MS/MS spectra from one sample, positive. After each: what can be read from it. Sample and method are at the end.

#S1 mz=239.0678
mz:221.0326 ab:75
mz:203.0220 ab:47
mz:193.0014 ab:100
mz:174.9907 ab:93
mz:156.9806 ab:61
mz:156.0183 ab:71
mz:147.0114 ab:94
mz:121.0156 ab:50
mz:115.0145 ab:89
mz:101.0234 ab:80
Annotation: By mass alone: 101.0234 C4H5O3+. Elutes at 1.6 min.

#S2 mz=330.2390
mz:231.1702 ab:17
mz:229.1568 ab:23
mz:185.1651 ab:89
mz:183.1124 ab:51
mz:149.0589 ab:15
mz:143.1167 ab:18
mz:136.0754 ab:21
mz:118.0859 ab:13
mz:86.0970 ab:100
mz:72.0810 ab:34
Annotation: Fragments: 185.1651 C10H21N2O+, 183.1124 C9H15N2O2+, 143.1167 C7H15N2O+, 136.0754 C8H10NO+, 86.0970 C5H12N+, 72.0810 C4H10N+. C16H32N3O4+; most likely C16H31N3O4 as [M+H]+. No structure assigned. Elutes at 3.1 min.
Candidates for C16H31N3O4 [M+H]+, with the chance of each: 0.11 Leu-Val-Val, CC(C)CC(N)C(=O)NC(C(=O)NC(C(=O)O)C(C)C)C(C)C | 0.05 Ile-Val-Val, CCC(C)C(N)C(=O)NC(C(=O)NC(C(=O)O)C(C)C)C(C)C | 0.05 Val-Ile-Val, CCC(C)C(NC(=O)C(N)C(C)C)C(=O)NC(C(=O)O)C(C)C | 0.03 Val-Leu-Val, CC(C)CC(NC(=O)C(N)C(C)C)C(=O)NC(C(=O)O)C(C)C | 0.76 something else

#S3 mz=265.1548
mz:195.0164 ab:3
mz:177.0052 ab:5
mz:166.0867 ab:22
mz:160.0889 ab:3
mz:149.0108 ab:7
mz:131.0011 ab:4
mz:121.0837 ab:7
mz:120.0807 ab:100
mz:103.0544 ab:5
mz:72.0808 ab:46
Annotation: Main product ions: 166.0867 C9H12NO2+, 120.0807 C8H10N+, 103.0544 C8H7+, 72.0808 C4H10N+. C14H21N2O3+; most likely C14H20N2O3 as [M+H]+. No structure assigned. Likely class: Carboxylic acids and derivatives. Elutes at 2.2 min.
Candidates for C14H20N2O3 [M+H]+, with the chance of each: 0.10 Valylphenylalanine, CC(C)C(N)C(=O)NC(Cc1ccccc1)C(=O)O | 0.90 something else

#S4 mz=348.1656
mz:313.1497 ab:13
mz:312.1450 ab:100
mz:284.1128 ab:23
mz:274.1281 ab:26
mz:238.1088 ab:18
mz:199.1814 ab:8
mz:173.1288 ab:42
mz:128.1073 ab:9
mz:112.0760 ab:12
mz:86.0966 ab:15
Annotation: Assigned ions: 284.1128 C13H18NO6+, 274.1281 C12H20NO6+, 128.1073 C7H14NO+, 112.0760 C6H10NO+, 86.0966 C5H12N+. C15H26NO8+; most likely C15H25NO8 as [M+H]+. No structure assigned. Elutes at 2.0 min.

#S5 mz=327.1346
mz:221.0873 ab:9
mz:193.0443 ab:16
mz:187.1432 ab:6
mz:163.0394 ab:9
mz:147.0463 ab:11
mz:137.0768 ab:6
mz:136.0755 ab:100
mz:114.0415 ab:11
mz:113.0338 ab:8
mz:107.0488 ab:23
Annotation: Peaks explained: 136.0755 C8H10NO+, 107.0488 C7H7O+. [M+H]+ of C18H18N2O4; probably O=C1NC(Cc2ccc(O)cc2)C(=O)NC1Cc1ccc(O)cc1 or a near isomer. Elutes at 2.0 min.
Candidates for C18H18N2O4 [M+H]+, with the chance of each: 0.76 O=C1NC(Cc2ccc(O)cc2)C(=O)NC1Cc1ccc(O)cc1 | 0.24 something else

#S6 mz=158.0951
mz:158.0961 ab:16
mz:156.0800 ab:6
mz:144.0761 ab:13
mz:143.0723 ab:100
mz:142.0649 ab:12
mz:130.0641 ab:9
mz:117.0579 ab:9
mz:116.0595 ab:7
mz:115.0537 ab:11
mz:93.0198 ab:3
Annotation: By mass alone: 156.0800 C11H10N+, 142.0649 C10H8N+, 115.0537 C9H7+. Elutes at 1.9 min.

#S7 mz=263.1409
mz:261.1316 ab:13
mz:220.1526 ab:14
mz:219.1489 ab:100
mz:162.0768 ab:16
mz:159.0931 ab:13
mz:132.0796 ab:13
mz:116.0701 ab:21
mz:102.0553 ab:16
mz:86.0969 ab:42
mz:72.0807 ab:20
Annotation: By mass alone: 116.0701 C5H10NO2+, 102.0553 C4H8NO2+, 86.0969 C5H12N+, 72.0807 C4H10N+. Possible markers: 86.0969 (leucine or isoleucine immonium). Elutes at 1.1 min.

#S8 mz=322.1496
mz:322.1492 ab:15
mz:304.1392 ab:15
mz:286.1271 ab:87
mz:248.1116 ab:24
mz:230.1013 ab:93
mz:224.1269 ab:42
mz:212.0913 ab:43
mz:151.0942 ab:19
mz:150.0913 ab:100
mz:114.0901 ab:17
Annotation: Peaks explained: 304.1392 C13H22NO7+, 248.1116 C10H18NO6+, 230.1013 C10H16NO5+, 224.1269 C12H18NO3+, 212.0913 C10H14NO4+, 150.0913 C9H12NO+. Ion formula probably C13H24NO8+. Elutes at 1.1 min.
Candidates for C13H23NO8 [M+H]+, with the chance of each: 0.14 Salbostatin, OCC1=CC(NC2COC(CO)C(O)C2O)C(O)C(O)C1O | 0.09 CC1OC(O)C(O)C(O)C1NC1C=C(CO)C(O)C(O)C1O | 0.77 something else

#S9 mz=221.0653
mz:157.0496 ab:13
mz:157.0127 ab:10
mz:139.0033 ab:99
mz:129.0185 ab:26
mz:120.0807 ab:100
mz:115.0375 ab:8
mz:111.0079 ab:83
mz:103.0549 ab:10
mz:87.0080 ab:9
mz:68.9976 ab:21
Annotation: Precursor loses CH2O2 + H2O to 157.0496. By mass alone: 157.0496 C7H9O4+, 129.0185 C5H5O4+, 87.0080 C3H3O3+. Elutes at 0.9 min.

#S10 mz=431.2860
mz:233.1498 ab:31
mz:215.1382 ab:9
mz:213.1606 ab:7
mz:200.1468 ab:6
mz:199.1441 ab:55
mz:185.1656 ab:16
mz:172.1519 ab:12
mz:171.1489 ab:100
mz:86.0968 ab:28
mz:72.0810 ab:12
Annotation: C20H39N4O6+; most likely C20H38N4O6 as [M+H]+. No structure assigned. Elutes at 2.9 min.
Candidates for C20H38N4O6 [M+H]+, with the chance of each: 0.08 CC(C)CC(NC(=O)C(NC(=O)C(N)C(C)C)C(C)C)C(=O)NC(C(=O)O)C(C)O (in silico) | 0.05 CCC(C)C(NC(=O)C(NC(=O)C(N)C(C)C)C(C)C)C(=O)NC(C(=O)O)C(C)O (in silico) | 0.87 something else

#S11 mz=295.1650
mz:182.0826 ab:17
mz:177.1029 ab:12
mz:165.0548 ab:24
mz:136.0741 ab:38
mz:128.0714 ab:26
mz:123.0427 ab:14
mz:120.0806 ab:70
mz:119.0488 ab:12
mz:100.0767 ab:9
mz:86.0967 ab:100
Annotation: By mass alone: 120.0806 C8H10N+, 86.0967 C5H12N+. Possible markers: 120.0806 (phenylalanine immonium), 86.0967 (leucine or isoleucine immonium). Elutes at 1.1 min.

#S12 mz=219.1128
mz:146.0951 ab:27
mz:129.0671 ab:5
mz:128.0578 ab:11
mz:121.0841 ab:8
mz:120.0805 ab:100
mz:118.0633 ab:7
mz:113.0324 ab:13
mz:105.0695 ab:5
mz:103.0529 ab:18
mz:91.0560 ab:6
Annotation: Ion formula probably C12H15N2O2+. The call may need more than this one scan. Elutes at 2.9 min.
Candidates for C12H14N2O2 [M+H]+, with the chance of each: 0.16 Cyclo(L-Phe-Ala), CC1NC(=O)C(Cc2ccccc2)NC1=O | 0.84 something else

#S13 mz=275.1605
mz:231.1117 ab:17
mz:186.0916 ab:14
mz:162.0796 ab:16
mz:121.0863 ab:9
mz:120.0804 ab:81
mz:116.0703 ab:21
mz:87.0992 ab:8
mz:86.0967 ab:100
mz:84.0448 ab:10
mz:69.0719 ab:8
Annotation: Peaks explained: 120.0804 C8H10N+, 86.0967 C5H12N+. C12H23N2O5+; most likely C12H22N2O5 as [M+H]+. No structure assigned. Likely class: Carboxylic acids and derivatives. Elutes at 1.3 min.

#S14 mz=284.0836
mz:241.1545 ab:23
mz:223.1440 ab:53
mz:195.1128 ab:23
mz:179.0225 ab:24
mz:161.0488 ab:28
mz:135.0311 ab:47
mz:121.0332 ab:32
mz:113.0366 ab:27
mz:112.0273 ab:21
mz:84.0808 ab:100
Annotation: Reads as calcium adduct ion (CaC8H22NO5S+). Elutes at 1.3 min.

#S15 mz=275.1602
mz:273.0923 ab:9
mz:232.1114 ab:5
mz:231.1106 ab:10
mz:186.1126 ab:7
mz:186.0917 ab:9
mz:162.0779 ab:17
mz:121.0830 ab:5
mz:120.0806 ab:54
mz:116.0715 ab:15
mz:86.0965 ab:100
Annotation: Fragments: 120.0806 C8H10N+, 86.0965 C5H12N+. C12H23N2O5+; most likely C12H22N2O5 as [M+H]+. No structure assigned. Likely class: Carboxylic acids and derivatives. Elutes at 1.3 min.

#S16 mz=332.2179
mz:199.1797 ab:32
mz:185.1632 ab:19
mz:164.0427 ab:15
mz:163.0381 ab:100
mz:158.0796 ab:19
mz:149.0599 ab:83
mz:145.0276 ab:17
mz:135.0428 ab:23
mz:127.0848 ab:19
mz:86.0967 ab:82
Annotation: Ion formula probably C15H30N3O5+. This scan alone may not settle the call. Elutes at 0.9 min.

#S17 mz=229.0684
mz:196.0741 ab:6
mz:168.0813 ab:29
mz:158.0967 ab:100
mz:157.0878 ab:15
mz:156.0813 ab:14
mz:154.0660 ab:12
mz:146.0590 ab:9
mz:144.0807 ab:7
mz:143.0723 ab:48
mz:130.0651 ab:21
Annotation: No confident match or formula. Elutes at 2.8 min.

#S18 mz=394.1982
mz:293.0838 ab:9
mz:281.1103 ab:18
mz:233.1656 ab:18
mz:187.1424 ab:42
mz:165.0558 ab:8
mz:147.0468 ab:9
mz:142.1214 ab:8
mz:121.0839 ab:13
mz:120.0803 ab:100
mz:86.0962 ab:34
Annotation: Main product ions: 120.0803 C8H10N+, 86.0962 C5H12N+. C19H28N3O6+; most likely C19H27N3O6 as [M+H]+. No structure assigned. Elutes at 2.9 min.
Candidates for C19H27N3O6 [M+H]+, with the chance of each: 0.18 Leu-Phe-Asp, CC(C)CC(N)C(=O)NC(Cc1ccccc1)C(=O)NC(CC(=O)O)C(=O)O | 0.05 Ile-Phe-Asp, CCC(C)C(N)C(=O)NC(Cc1ccccc1)C(=O)NC(CC(=O)O)C(=O)O | 0.77 something else

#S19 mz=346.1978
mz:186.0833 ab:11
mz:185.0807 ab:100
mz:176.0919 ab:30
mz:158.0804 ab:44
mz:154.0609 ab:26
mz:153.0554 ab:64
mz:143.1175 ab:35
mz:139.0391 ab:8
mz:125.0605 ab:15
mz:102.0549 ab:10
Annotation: Precursor loses C8H13NO5 to 143.1175. By mass alone: 143.1175 C7H15N2O+, 139.0391 C7H7O3+, 102.0549 C4H8NO2+. Elutes at 2.4 min.

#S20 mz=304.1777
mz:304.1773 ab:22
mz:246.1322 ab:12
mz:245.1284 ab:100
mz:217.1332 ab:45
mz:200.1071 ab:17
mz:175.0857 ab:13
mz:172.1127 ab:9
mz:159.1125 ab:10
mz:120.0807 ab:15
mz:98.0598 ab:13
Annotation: Main product ions: 245.1284 C14H17N2O2+, 217.1332 C13H17N2O+, 200.1071 C13H14NO+, 120.0807 C8H10N+. [M+H]+ of C15H21N5O2; probably N=C(N)NCCCC1NC(=O)C(Cc2ccccc2)NC1=O or a near isomer. Likely class: Carboxylic acids and derivatives. Elutes at 0.9 min.
Candidates for C15H21N5O2 [M+H]+, with the chance of each: 0.74 N=C(N)NCCCC1NC(=O)C(Cc2ccccc2)NC1=O | 0.26 something else

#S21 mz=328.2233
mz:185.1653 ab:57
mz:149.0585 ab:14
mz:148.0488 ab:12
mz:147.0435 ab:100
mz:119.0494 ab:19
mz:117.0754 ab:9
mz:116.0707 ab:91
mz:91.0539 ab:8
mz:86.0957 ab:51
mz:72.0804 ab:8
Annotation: Fragment formulas: 185.1653 C10H21N2O+, 147.0435 C9H7O2+, 116.0707 C5H10NO2+, 86.0957 C5H12N+. [M+H]+ of C16H29N3O4; a weak lead is Ile-Val-Pro, CCC(C)C(N)C(=O)NC(C(=O)N1CCCC1C(=O)O)C(C)C or something close to it. Likely class: Carboxylic acids and derivatives. Elutes at 2.9 min.

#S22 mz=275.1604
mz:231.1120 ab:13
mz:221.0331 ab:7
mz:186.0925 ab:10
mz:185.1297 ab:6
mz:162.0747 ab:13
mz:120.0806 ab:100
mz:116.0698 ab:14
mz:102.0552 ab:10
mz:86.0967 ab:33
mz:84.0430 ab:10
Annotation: Formula candidates: C12H23N2O5+ 0.17. By mass alone: 102.0552 C4H8NO2+, 86.0967 C5H12N+. Possible markers: 86.0967 (leucine or isoleucine immonium). Elutes at 2.6 min.

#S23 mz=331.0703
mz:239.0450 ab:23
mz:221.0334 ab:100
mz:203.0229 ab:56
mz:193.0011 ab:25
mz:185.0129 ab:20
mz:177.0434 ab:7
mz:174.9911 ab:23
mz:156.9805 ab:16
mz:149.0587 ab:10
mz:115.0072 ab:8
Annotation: Reads as calcium adduct ion (CaC12H19O8+). Elutes at 1.6 min.

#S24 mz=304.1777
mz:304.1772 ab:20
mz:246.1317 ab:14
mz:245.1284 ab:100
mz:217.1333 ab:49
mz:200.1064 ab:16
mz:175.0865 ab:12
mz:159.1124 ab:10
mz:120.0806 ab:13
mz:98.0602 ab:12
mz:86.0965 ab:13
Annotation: Fragment formulas: 245.1284 C14H17N2O2+, 217.1333 C13H17N2O+. [M+H]+ of C15H21N5O2; probably N=C(N)NCCCC1NC(=O)C(Cc2ccccc2)NC1=O or a near isomer. Likely class: Carboxylic acids and derivatives. Elutes at 0.9 min.
Candidates for C15H21N5O2 [M+H]+, with the chance of each: 0.74 N=C(N)NCCCC1NC(=O)C(Cc2ccccc2)NC1=O | 0.26 something else

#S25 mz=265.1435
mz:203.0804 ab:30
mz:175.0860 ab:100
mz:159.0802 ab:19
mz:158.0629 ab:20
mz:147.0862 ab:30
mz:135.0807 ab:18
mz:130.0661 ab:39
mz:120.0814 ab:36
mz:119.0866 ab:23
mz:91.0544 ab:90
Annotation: By mass alone: 135.0807 C9H11O+, 91.0544 C7H7+. Possible markers: 91.0544 (benzyl or tropylium). Elutes at 2.0 min.

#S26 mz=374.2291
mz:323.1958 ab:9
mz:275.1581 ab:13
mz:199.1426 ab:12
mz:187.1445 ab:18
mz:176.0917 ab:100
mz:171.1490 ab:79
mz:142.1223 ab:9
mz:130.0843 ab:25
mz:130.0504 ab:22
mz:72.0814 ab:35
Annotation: Precursor loses C8H13NO5 to 171.1490. By mass alone: 171.1490 C9H19N2O+, 142.1223 C8H16NO+. Elutes at 2.9 min.

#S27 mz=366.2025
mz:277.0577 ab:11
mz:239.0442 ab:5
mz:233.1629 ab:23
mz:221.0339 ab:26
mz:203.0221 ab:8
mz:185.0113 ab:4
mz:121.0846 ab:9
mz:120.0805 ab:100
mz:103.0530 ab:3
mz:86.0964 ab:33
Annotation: Fragments: 120.0805 C8H10N+, 86.0964 C5H12N+. C18H28N3O5+; most likely C18H27N3O5 as [M+H]+. No structure assigned. Likely class: Polypeptides. Elutes at 2.3 min.
Candidates for C18H27N3O5 [M+H]+, with the chance of each: 0.07 Phe-Leu-Ser, CC(C)CC(NC(=O)C(N)Cc1ccccc1)C(=O)NC(CO)C(=O)O | 0.05 Phe-Ile-Ser, CCC(C)C(NC(=O)C(N)Cc1ccccc1)C(=O)NC(CO)C(=O)O | 0.88 something else

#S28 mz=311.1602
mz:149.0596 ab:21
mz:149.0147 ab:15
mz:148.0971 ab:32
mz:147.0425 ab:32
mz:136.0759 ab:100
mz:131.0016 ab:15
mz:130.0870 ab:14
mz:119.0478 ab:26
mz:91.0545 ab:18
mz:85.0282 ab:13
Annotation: By mass alone: 148.0971 C6H14NO3+, 136.0759 C8H10NO+, 91.0545 C7H7+, 85.0282 C4H5O2+. Possible markers: 136.0759 (tyrosine immonium), 91.0545 (benzyl or tropylium). Elutes at 1.9 min.

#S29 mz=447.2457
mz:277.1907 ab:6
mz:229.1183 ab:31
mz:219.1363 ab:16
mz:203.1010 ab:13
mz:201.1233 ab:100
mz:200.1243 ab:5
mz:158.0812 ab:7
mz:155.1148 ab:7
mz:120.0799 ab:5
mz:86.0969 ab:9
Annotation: [M+H]+ of C19H34N4O8; a weak lead is Asp-Leu-Leu-Ser, CC(C)CC(NC(=O)C(N)CC(=O)O)C(=O)NC(CC(C)C)C(=O)NC(CO)C(=O)O or something close to it. Likely class: Polypeptides. Elutes at 2.4 min.

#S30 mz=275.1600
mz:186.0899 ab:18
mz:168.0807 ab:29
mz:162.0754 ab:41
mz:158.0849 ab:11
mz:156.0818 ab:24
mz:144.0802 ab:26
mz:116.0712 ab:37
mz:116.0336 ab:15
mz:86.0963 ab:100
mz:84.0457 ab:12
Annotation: Main product ions: 162.0754 C6H12NO4+, 144.0802 C10H10N+, 116.0712 C5H10NO2+, 116.0336 C4H6NO3+, 86.0963 C5H12N+. C12H23N2O5+; most likely C12H22N2O5 as [M+H]+. No structure assigned. Likely class: Carboxylic acids and derivatives. Elutes at 1.5 min.

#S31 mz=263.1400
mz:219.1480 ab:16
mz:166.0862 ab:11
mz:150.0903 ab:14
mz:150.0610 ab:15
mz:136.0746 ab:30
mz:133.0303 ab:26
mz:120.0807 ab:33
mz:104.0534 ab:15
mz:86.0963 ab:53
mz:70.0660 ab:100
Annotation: Ion formula probably C14H19N2O3+. This scan alone may not settle the call. Elutes at 1.3 min.

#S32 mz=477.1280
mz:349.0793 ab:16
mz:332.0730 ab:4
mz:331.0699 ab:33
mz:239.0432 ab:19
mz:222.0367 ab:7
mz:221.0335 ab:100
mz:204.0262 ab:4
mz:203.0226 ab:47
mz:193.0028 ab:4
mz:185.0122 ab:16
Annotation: Likely metal adduct ion. This scan alone may not settle the call. Elutes at 1.6 min.

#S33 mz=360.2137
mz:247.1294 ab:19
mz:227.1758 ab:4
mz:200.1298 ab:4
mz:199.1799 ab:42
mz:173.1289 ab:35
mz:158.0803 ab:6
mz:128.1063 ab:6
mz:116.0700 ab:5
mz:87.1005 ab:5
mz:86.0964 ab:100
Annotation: Fragment formulas: 247.1294 C10H19N2O5+, 199.1799 C11H23N2O+, 173.1289 C8H17N2O2+, 158.0803 C7H12NO3+, 128.1063 C7H14NO+, 86.0964 C5H12N+. C16H30N3O6+; most likely C16H29N3O6 as [M+H]+. No structure assigned. Elutes at 1.1 min.
Candidates for C16H29N3O6 [M+H]+, with the chance of each: 0.11 Ile-Ile-Asp, CCC(C)C(N)C(=O)NC(C(=O)NC(CC(=O)O)C(=O)O)C(C)CC | 0.09 Ile-Leu-Asp, CCC(C)C(N)C(=O)NC(CC(C)C)C(=O)NC(CC(=O)O)C(=O)O | 0.08 Leu-Ile-Asp, CCC(C)C(NC(=O)C(N)CC(C)C)C(=O)NC(CC(=O)O)C(=O)O | 0.06 Leu-Leu-Asp, CC(C)CC(N)C(=O)NC(CC(C)C)C(=O)NC(CC(=O)O)C(=O)O | 0.66 something else

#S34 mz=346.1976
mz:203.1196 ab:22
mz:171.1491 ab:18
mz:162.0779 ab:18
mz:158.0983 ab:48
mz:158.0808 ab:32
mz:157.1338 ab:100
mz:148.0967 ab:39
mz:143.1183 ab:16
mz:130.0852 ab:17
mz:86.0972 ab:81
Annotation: Fragment formulas: 158.0808 C7H12NO3+, 157.1338 C8H17N2O+, 148.0967 C6H14NO3+, 86.0972 C5H12N+. Ion formula probably C15H28N3O6+. Elutes at 3.0 min.

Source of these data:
Source given for the study: food fermentation metagenome
MS platform: maXis
Preparation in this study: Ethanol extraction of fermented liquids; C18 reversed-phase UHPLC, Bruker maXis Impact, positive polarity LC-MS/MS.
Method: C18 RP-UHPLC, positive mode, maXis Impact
Setting: beverage
Extract: ethanol
Food ontology: cabernet sauvignon, red
Material: Wine_table_red
Data set: GFOP - Food - Plate3 fermentedLQ
Accession: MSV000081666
